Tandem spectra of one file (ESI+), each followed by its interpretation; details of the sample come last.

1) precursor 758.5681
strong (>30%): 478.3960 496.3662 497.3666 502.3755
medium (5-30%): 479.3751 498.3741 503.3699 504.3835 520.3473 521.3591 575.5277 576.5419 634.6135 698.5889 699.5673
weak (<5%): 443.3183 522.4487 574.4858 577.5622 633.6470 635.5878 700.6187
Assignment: Tentative composition C42H81NO8P+. A better scan would help confirm this. Observed at 803 s.

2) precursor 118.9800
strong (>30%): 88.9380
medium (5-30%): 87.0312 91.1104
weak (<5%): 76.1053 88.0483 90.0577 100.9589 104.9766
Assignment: Likely inorganic or metal-containing ion. A better scan would help confirm this. Observed at 804 s.

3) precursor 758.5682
strong (>30%): 478.3782 496.3798 497.3729 [C29H54O4P+] 502.3391
medium (5-30%): 479.3553 498.3707 [C28H53NO4P+] 503.3409 504.3335 520.3288 521.3377 575.5460 576.5395 634.5784 [C40H76NO4+] 635.5942 698.5480 [C40H77NO6P+ (loss of C2H4O2)] 699.5499
weak (<5%): 443.3461 522.3057 574.5361 577.5469 633.5880 700.5214
Assignment: Tentative composition C42H81NO8P+. A better scan would help confirm this. Observed at 804 s.

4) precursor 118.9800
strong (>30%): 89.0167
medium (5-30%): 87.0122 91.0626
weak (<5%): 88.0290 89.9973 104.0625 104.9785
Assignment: Likely inorganic or metal-containing ion. A better scan would help confirm this. Observed at 805 s.

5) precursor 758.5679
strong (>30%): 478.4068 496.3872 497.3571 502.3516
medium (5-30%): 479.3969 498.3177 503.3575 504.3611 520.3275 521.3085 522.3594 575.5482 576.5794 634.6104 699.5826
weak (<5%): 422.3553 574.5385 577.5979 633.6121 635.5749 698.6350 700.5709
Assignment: Tentative composition C42H81NO8P+. A better scan would help confirm this. Observed at 805 s.

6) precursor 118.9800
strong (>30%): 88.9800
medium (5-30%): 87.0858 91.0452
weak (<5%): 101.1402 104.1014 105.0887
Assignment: Likely inorganic or metal-containing ion. A better scan would help confirm this. Observed at 806 s.

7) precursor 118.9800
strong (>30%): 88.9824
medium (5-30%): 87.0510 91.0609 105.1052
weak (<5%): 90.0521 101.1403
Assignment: Likely inorganic or metal-containing ion. A better scan would help confirm this. Observed at 806 s.

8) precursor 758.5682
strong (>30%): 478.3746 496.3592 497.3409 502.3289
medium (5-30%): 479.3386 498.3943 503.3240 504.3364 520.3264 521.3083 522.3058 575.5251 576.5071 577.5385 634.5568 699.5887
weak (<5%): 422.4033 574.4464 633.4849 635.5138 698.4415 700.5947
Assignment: Tentative composition C42H81NO8P+. A better scan would help confirm this. Observed at 807 s.

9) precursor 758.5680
strong (>30%): 478.3929 496.3665 497.3762 [C29H54O4P+] 502.3661 [C27H53NO5P+]
medium (5-30%): 479.4108 [C30H55O4+] 498.3701 503.3756 504.3404 [C26H51NO6P+] 520.3516 521.3304 575.5482 [C35H76O3P+] 576.5323 577.5479 634.6276 699.5574
weak (<5%): 522.3618 574.5168 633.6215 635.6222 698.6207 700.5472
Assignment: Tentative composition C42H81NO8P+. A better scan would help confirm this. Observed at 807 s.

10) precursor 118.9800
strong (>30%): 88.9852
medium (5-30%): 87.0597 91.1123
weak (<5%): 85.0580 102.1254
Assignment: Likely inorganic or metal-containing ion. A better scan would help confirm this. Observed at 808 s.

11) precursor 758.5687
strong (>30%): 478.3923 [C29H52NO4+] 496.3704 497.3456 502.3572
medium (5-30%): 479.3463 [C25H52O6P+] 498.3015 503.3561 504.3278 520.3440 [C26H51NO7P+] 521.3461 575.5264 576.5303 634.5885 635.5874 699.6100
weak (<5%): 422.4229 519.2821 522.4439 574.5842 577.5823 633.6406 698.6230
Assignment: Tentatively the lipid PC 34:2 (C42H80NO8P, [M+H]+). A better scan would help confirm this. Observed at 808 s.

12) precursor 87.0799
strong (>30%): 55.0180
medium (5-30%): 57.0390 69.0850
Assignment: Tentative composition C5H11O+. A better scan would help confirm this. Some main peaks are unassigned, so the spectrum may be mixed. Observed at 809 s.

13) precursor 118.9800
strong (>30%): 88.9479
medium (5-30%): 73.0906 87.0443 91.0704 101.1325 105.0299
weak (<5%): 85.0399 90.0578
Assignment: Likely inorganic or metal-containing ion. Observed at 809 s.

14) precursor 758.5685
strong (>30%): 478.3325 [C24H49NO6P+] 496.3560 [C28H51NO4P+] 497.3527 502.3477 [C23H53NO8P+]
medium (5-30%): 479.3645 [C29H52O3P+] 498.4088 [C29H57NO3P+] 503.3446 504.3427 [C26H51NO6P+] 520.3228 521.3132 575.5254 576.5068 [C33H71NO4P+] 577.5253 634.5529 [C36H77NO5P+] 635.5682 699.5549
weak (<5%): 480.3419 522.4077 [C31H57NO3P+] 574.6256 633.5549 698.4594 700.5372
Assignment: Probably PC 34:2, C42H80NO8P, as [M+H]+. A better scan would help confirm this. Observed at 810 s.

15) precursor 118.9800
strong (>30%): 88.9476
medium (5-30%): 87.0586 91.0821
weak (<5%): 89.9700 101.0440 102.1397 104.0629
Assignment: Likely inorganic or metal-containing ion. A better scan would help confirm this. Observed at 811 s.

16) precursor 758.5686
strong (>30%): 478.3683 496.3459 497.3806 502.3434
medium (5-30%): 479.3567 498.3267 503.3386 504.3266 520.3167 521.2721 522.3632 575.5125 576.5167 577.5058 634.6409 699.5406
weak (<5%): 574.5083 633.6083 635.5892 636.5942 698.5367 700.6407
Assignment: Tentative composition C42H81NO8P+. A better scan would help confirm this. Observed at 811 s.

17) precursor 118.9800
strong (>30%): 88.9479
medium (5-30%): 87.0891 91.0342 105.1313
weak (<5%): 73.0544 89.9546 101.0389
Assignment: Likely inorganic or metal-containing ion. A better scan would help confirm this. Observed at 812 s.

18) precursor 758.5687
strong (>30%): 478.3666 [C25H53NO5P+] 496.3667 497.3586 [C25H54O7P+] 502.3495 [C23H53NO8P+]
medium (5-30%): 479.3690 498.3351 [C27H49NO5P+] 503.3270 504.3529 520.3478 521.3439 575.5078 [C37H67O4+] 576.5701 [C38H74NO2+] 577.5363 634.5310 635.5736 699.5098
weak (<5%): 443.3920 522.3910 [C27H57NO6P+] 574.5459 633.4551 698.5689 700.5192
Assignment: Tentatively the lipid PC 34:2 (C42H80NO8P, [M+H]+). A better scan would help confirm this. Observed at 812 s.

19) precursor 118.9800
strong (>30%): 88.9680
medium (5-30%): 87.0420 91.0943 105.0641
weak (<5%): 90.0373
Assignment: Likely inorganic or metal-containing ion. A better scan would help confirm this. Observed at 813 s.

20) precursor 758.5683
strong (>30%): 478.4084 496.3953 497.3782 [C29H54O4P+] 502.3953
medium (5-30%): 479.4061 [C30H55O4+] 498.3049 503.3826 [C28H56O5P+] 504.3947 520.3440 [C26H51NO7P+] 521.3253 [C26H50O8P+] 522.3734 575.5750 [C39H75O2+] 576.5039 577.5306 634.5741 699.6071
weak (<5%): 505.3943 574.5282 633.5825 635.5842 698.5782 700.6006
Assignment: Tentatively the lipid PC 34:2 (C42H80NO8P, [M+H]+). A better scan would help confirm this. Observed at 813 s.

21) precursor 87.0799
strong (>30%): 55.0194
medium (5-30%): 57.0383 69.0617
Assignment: Tentative composition C5H11O+. A better scan would help confirm this. Some main peaks are unassigned, so the spectrum may be mixed. Observed at 813 s.

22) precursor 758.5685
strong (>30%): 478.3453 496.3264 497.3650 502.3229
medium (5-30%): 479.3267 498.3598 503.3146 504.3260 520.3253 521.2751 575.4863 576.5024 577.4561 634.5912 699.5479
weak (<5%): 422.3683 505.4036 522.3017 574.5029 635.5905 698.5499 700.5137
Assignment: Tentative composition C42H81NO8P+. A better scan would help confirm this. Observed at 814 s.

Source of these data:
Sample origin: Homo sapiens
MS platform: LTQ Orbitrap Velos (Thermo Scientific)
Preparation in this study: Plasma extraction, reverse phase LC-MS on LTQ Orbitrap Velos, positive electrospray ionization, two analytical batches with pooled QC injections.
Sample: material: maternal plasma
Dataset: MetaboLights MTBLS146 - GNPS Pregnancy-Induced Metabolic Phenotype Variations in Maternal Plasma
Tags: Homo sapiens
Repository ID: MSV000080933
